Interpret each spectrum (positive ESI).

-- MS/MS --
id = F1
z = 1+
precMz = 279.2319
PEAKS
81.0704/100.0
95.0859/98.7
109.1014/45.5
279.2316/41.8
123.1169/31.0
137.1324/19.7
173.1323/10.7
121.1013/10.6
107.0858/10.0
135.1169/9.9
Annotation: Probably FA 18:3, C18H30O2, as [M+H]+. Confidence 0.83. tR 7.6 min.

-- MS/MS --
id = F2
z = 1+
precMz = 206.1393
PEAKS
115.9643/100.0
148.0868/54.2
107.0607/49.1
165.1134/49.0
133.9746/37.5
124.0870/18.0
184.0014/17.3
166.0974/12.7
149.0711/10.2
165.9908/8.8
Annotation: The ion is C10H16N5+. tR 7.8 min.

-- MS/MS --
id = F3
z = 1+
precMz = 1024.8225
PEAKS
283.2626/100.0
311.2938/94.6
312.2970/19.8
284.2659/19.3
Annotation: Best ion formula, uncertain: C56H114NO14+. Confidence 0.61. tR 7.7 min.
Possible structures for C56H110O14 [M+NH4]+ (probability): CCCCCCCCCCCCCCCCCC(=O)OCCOCCOCCOCCOCCOCCOCCOCCOCCOCCOCCOC(=O)CCCCCCCCCCCCCCC (0.53); not listed (0.47)

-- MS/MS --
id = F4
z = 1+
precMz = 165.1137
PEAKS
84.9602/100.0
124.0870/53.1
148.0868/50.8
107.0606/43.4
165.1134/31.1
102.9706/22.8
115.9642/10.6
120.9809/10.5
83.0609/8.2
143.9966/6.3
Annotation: Neutral losses: NH3 to 148.0868. Best ion formula, uncertain: C8H13N4+. Confidence 0.67. tR 7.8 min.

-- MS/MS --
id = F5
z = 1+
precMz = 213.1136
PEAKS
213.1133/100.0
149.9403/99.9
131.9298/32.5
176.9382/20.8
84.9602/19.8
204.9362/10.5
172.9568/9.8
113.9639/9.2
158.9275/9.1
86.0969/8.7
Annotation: Likely inorganic or metal-containing ion. Confidence 0.80. tR 7.8 min.

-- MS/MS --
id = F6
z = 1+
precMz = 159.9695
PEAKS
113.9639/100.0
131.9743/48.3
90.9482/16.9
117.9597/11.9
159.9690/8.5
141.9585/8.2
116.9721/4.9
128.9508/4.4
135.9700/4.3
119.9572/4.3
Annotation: Likely inorganic or metal-containing ion. Confidence 0.80. tR 7.8 min.

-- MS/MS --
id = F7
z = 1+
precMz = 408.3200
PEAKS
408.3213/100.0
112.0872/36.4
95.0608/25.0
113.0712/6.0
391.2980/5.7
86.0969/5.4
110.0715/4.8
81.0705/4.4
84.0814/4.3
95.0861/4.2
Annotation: Likely formula C23H41N3O3 ([M+H]+, ion C23H42N3O3+). Likely class: Fatty Acyls. Confidence 0.76. tR 7.8 min.
Possible structures for C23H41N3O3 [M+H]+ (probability): O=C(O)CCCCCCCCCCCCCCCCC(=O)NCCc1cnc[nH]1 (in silico) (0.11); CCCCCCCCCCCCCCCCC(=O)NC(Cc1ncc[nH]1)C(=O)O (0.09); 2-(heptadecanoylamino)-3-(1H-imidazol-5-yl)propanoic acid, CCCCCCCCCCCCCCCCC(=O)NC(Cc1cnc[nH]1)C(=O)O (in silico) (0.03); not listed (0.77)

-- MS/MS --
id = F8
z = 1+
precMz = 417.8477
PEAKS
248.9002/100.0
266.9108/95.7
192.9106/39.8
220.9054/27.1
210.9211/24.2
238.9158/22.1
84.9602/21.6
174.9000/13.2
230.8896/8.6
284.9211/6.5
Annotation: Likely inorganic or metal-containing ion. Confidence 0.80. tR 7.9 min.

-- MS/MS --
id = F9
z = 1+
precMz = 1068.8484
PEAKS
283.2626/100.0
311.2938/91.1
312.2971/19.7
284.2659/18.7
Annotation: Likely CCCCCCCCCCCCCCCCCC(=O)OCCOCCOCCOCCOCCOCCOCCOCCOCCOCCOCCOCCOC(=O)CCCCCCCCCCCCCCC or a close isomer (C58H114O15, [M+NH4]+). Confidence 0.74. tR 7.4 min.
Possible structures for C58H114O15 [M+NH4]+ (probability): CCCCCCCCCCCCCCCCCC(=O)OCCOCCOCCOCCOCCOCCOCCOCCOCCOCCOCCOCCOC(=O)CCCCCCCCCCCCCCC (0.74); not listed (0.26)

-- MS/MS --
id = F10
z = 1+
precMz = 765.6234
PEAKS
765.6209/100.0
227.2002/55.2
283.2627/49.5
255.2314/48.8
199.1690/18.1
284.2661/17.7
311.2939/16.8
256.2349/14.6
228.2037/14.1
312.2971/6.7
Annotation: Tentatively CCCCCCCCCCCCCCCCCC(=O)OCCOCCOCCOCCOCCOC(=O)CCCCCCCCCCCCCCC or a related isomer (C44H86O8, [M+Na]+). This ion alone may not settle the call. Confidence 0.65. tR 7.4 min.

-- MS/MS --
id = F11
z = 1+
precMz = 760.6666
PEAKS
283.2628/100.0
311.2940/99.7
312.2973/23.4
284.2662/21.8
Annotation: Likely CCCCCCCCCCCCCCCCCC(=O)OCCOCCOCCOCCOCCOC(=O)CCCCCCCCCCCCCCC or a close isomer (C44H86O8, [M+NH4]+). Confidence 0.78. tR 7.6 min.
Possible structures for C44H86O8 [M+NH4]+ (probability): CCCCCCCCCCCCCCCCCC(=O)OCCOCCOCCOCCOCCOC(=O)CCCCCCCCCCCCCCC (0.78); not listed (0.22)

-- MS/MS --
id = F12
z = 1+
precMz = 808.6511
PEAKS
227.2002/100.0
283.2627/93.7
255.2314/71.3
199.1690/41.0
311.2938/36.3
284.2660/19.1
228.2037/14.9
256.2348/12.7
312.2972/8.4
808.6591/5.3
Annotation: Likely CCCCCCCCCCCCCCCC(=O)OCCOCCOCCOCCOCCOCCOCCOCCOC(=O)CCCCCCCCCCC or a close isomer (C44H86O11, [M+NH4]+). Confidence 0.72. tR 7.4 min.

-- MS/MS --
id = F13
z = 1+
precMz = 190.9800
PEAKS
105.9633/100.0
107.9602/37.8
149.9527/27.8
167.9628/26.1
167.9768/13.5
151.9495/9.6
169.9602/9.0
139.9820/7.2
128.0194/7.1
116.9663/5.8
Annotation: Likely inorganic or metal-containing ion. Confidence 0.80. tR 7.9 min.

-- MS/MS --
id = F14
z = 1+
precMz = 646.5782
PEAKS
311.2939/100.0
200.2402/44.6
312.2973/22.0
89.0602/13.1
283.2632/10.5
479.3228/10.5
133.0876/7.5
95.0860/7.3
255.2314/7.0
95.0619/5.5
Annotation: Low-mass fragments fit 95.0860 C7H11+, 89.0602 C4H9O2+. tR 7.7 min.

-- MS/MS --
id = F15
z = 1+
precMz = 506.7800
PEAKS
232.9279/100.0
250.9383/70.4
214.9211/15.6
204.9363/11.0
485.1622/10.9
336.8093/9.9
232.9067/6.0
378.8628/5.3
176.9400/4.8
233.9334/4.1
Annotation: Likely inorganic or metal-containing ion. Confidence 0.80. tR 7.9 min.

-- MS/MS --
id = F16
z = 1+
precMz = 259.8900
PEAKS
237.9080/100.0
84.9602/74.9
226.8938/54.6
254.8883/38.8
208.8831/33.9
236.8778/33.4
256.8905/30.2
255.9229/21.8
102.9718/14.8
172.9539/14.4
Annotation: Likely inorganic or metal-containing ion. Confidence 0.80. tR 7.9 min.

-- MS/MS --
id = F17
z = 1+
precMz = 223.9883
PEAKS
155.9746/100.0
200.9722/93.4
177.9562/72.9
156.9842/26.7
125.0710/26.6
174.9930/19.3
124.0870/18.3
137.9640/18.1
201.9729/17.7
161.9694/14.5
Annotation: Likely inorganic or metal-containing ion. Confidence 0.80. tR 7.7 min.

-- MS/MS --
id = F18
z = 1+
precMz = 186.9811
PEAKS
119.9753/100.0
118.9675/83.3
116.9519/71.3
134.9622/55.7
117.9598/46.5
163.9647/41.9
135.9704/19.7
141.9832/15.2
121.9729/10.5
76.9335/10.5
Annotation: Likely inorganic or metal-containing ion. Confidence 0.80. tR 7.8 min.

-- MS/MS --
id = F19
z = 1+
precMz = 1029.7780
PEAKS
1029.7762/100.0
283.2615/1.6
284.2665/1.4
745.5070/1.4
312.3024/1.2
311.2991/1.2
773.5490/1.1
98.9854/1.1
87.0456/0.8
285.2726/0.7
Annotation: Best ion formula, uncertain: C56H110NaO14+. This scan alone may not settle the call. tR 7.5 min.

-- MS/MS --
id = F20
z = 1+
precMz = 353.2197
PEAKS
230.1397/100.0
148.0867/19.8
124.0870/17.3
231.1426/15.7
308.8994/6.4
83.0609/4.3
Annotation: Likely magnesium adduct ion: MgC13H35N3O4S+. Confidence 0.71. tR 7.8 min.

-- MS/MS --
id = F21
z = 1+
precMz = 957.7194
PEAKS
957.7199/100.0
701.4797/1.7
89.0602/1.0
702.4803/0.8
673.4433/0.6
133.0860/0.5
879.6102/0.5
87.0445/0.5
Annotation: Likely formula C52H102O13 ([M+Na]+, ion C52H102NaO13+). Likely class: Glycerolipids. This ion alone may not settle the call. Confidence 0.75. tR 7.7 min.

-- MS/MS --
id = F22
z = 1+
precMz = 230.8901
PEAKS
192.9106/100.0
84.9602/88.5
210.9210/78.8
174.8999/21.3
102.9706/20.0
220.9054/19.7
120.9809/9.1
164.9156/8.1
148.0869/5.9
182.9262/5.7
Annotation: Likely inorganic or metal-containing ion. Confidence 0.80. tR 7.9 min.

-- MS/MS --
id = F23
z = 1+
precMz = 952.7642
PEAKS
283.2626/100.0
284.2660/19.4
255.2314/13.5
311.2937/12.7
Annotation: Likely formula C52H102O13 ([M+NH4]+, ion C52H106NO13+). Likely class: Glycerolipids. Confidence 0.80. tR 7.5 min.
Possible structures for C52H102O13 [M+NH4]+ (probability): CCCCCCCCCCCCCCCC(=O)OCCOCCOCCOCCOCCOCCOCCOCCOCCOCCOC(=O)CCCCCCCCCCCCCCC (0.45); CCCCCCCCCCCCCCCCCC(=O)OCCOCCOCCOCCOCCOCCOCCOCCOCCOCCOC(=O)CCCCCCCCCCCCC (in silico) (0.06); not listed (0.49)

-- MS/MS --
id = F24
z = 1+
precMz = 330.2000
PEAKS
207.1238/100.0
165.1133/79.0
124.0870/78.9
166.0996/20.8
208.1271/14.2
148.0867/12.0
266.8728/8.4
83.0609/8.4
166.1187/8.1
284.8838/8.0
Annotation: Low-mass fragments fit 148.0867 C8H10N3+, 124.0870 C6H10N3+, 83.0609 C4H7N2+. tR 7.8 min.

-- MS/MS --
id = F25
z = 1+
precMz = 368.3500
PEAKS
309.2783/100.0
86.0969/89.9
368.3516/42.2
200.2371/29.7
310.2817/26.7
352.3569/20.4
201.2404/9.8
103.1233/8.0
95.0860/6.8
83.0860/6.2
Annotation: Neutral losses: C3H9N to 309.2783. Best ion formula, uncertain: C23H46NO2+. This scan alone may not settle the call. Confidence 0.59. tR 7.7 min.

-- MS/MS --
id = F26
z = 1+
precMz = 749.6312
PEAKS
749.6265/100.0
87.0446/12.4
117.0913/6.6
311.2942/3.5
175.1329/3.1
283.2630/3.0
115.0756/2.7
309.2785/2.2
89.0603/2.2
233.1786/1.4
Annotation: Low-mass fragments fit 89.0603 C4H9O2+, 87.0446 C4H7O2+. tR 7.4 min.

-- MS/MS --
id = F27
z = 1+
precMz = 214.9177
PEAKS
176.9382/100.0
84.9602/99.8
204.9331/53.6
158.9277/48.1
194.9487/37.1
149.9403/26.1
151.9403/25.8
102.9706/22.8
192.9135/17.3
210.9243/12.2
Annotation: Likely inorganic or metal-containing ion. Confidence 0.80. tR 7.9 min.

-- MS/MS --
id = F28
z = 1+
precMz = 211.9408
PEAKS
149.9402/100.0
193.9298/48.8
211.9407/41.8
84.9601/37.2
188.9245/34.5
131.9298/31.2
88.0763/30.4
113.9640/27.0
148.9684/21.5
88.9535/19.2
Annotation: Likely inorganic or metal-containing ion. Confidence 0.80. tR 7.9 min.

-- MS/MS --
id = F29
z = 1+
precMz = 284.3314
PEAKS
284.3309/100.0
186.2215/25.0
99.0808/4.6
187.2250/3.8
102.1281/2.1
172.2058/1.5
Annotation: Best ion formula, uncertain: C19H42N+. Confidence 0.77. tR 7.7 min.

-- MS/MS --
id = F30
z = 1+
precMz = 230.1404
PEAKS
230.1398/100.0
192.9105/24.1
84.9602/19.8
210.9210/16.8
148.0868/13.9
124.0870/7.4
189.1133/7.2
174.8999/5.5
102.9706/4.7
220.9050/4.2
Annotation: Best ion formula, uncertain: C12H16N5+. tR 7.8 min.

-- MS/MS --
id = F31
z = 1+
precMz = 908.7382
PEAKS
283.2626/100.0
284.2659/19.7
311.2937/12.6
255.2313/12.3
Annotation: Likely formula C50H98O12 ([M+NH4]+, ion C50H102NO12+). Confidence 0.83. tR 7.7 min.
Possible structures for C50H98O12 [M+NH4]+ (probability): CCCCCCCCCCCCCCCC(=O)OCCOCCOCCOCCOCCOCCOCCOCCOCCOC(=O)CCCCCCCCCCCCCCC (0.38); not listed (0.62)

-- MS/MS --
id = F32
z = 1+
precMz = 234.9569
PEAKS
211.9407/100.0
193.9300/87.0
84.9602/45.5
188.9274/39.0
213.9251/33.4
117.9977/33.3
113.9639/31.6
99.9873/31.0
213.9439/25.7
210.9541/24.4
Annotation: Likely inorganic or metal-containing ion. Confidence 0.80. tR 7.9 min.

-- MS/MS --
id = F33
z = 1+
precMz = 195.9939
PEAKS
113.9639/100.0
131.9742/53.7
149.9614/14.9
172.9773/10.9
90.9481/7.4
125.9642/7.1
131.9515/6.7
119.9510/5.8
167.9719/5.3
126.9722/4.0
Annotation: Likely inorganic or metal-containing ion. Confidence 0.80. tR 7.8 min.

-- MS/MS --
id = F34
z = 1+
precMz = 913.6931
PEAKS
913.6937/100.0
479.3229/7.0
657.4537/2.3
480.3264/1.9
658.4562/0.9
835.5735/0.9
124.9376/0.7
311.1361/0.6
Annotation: Likely formula C50H98O12 ([M+Na]+, ion C50H98NaO12+). This ion alone may not settle the call. Confidence 0.77. tR 7.7 min.

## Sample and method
Species: Homo sapiens
MS platform: Q Exactive
Preparation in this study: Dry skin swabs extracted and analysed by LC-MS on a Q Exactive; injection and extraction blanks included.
Run details: material: skin swab, left hip (dry swab); clinical group: post rupture; time: 14 days since placement
Title: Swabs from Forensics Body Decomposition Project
Tags: Corpse, Swab, Decomposition
